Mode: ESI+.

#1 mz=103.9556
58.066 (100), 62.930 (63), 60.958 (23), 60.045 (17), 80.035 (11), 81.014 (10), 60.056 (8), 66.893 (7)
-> Unknown. Retention time: 314 s.

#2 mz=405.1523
229.120 (100, C13H18NaO2+), 199.022 (12, C6H8NaO6+), 405.152 (11, precursor), 91.889 (9), 230.124 (9), 206.938 (6), 123.831 (6), 219.011 (6, C5H8NaO8+), 151.191 (6), 231.114 (5), 108.876 (5), 109.947 (5), 61.934 (5)
-> Tentatively CC(C)Cc1ccc(C(C)C(=O)OC2OC(C(=O)O)C(O)C(O)C2O)cc1 or a related isomer (C19H26O8, [M+Na]+). Class: Organooxygen compounds. Another ion of the same compound would help confirm this. Confidence 0.65. Retention time: 243 s.

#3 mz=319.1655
85.029 (100, C4H5O2+), 130.066 (75, C9H8N+), 319.165 (69, precursor), 176.071 (35, C10H10NO2+), 60.081 (13, C3H10N+), 312.336 (9), 69.913 (8), 260.092 (8, C14H14NO4+), 124.945 (7), 135.118 (7, C10H15+), 63.959 (7), 82.020 (7), 76.094 (6), 54.898 (6)
-> Tentatively C[N+](C)(C)CC(CC(=O)[O-])OC(=O)Cc1c[nH]c2ccccc12 (C17H22N2O4, [M+H]+). Confidence 0.70. Retention time: 155 s.
Possible structures for C17H22N2O4 [M+H]+ (probability): C[N+](C)(C)CC(CC(=O)[O-])OC(=O)Cc1c[nH]c2ccccc12: 0.70 | other: 0.30

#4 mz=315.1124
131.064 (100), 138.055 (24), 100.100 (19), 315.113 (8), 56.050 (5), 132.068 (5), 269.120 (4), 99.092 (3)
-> Tentative formulas, best first: C12H19N4O4S+ (score 0.52, explains 71%). Top candidate: [M+H]+ of C12H18N4O4S. Assuming C12H19N4O4S+: fragment formulas: 138.055 C7H8NO2+, 131.064 C5H11N2S+, 56.050 C3H6N+. Retention time: 132 s.

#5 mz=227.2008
90.977 (100), 95.086 (44, C7H11+), 163.965 (33), 175.148 (33, C13H19+), 69.070 (32, C5H9+), 109.101 (31, C8H13+), 151.148 (28, C11H19+), 81.070 (25, C6H9+), 83.086 (24, C6H11+), 123.117 (18, C9H15+), 97.101 (17, C7H13+), 55.055 (14, C4H7+), 135.117 (14), 163.940 (14), 123.081 (13, C8H11O+), 193.159 (13, C13H21O+), 133.101 (13), 121.101 (13, C9H13+), 191.180 (12, C14H23+), 158.964 (11), 116.952 (11), 119.086 (10, C9H11+)
-> C14H27O2+; most likely C14H26O2 as [M+H]+. No structure assigned. Confidence 0.93. Retention time: 293 s.

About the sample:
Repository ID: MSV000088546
